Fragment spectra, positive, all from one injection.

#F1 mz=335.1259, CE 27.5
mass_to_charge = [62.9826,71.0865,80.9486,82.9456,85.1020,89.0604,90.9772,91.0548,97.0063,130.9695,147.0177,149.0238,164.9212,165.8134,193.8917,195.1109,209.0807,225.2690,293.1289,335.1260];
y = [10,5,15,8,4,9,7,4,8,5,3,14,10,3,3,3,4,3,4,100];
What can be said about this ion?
Ion formula C19H20NaO4+; adduct and structure open. Another ion of the same compound would help confirm this. tR 579 s.

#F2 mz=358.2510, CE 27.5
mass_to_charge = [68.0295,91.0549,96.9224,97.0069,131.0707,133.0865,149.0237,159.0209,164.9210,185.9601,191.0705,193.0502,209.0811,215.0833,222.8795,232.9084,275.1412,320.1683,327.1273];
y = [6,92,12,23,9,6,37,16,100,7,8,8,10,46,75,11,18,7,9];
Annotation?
Low-mass fragments fit 133.0865 C6H13O3+, 131.0707 C6H11O3+, 91.0549 C7H7+. Often a marker: 91.0549 (benzyl or tropylium); isomers are possible. The spectrum may be mixed. tR 580 s.

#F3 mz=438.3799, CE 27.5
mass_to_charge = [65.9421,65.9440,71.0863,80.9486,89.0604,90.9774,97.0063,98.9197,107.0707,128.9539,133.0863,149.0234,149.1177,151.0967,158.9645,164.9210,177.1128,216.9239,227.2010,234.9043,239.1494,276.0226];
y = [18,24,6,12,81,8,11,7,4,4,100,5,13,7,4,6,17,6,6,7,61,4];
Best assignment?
Likely formula C23H48O6 ([M+NH4]+, ion C23H52NO6+). tR 579 s.
Ranked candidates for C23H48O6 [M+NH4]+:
2-[2-[2-[2-(2-tridecoxyethoxy)ethoxy]ethoxy]ethoxy]ethanol, CCCCCCCCCCCCCOCCOCCOCCOCCOCCO (13%)
CCCCCCCCCCCC(C)OCCOCCOCCOCCOCCO (in silico) (8%)
CCCCCCCC(CCCCC)OCCOCCOCCOCCOCCO (3%)
something else (76%)
Assigned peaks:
m/z 71.0863 C5H11+
m/z 149.1177 C7H17O3+
m/z 151.0967 C6H15O4+
m/z 227.2010 C14H27O2+
m/z 239.1494 C10H23O6+

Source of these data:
Organism or sample type: Homo sapiens
Mass spectrometer: Thermo Q Exactive Orbitrap
Method: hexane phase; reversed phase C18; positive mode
Material: Adipocyte spheroids
Time: day 0
Strain: TERT-hWA
Treatment: adipogenic differentiation cocktail
Extract: hexane phase
Title: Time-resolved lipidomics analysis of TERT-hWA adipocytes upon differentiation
